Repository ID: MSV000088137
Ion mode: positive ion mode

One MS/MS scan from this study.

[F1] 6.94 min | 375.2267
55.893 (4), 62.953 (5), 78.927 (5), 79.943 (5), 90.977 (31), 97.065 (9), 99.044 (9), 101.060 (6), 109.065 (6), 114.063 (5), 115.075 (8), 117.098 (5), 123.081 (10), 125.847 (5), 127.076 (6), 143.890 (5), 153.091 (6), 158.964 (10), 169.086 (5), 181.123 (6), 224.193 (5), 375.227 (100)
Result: Fragments with one fitting formula: 169.086 C9H13O3+, 153.091 C9H13O2+, 127.076 C7H11O2+, 123.081 C8H11O+, 115.075 C6H11O2+, 109.065 C7H9O+, 101.060 C5H9O2+, 99.044 C5H7O2+, 97.065 C6H9O+.
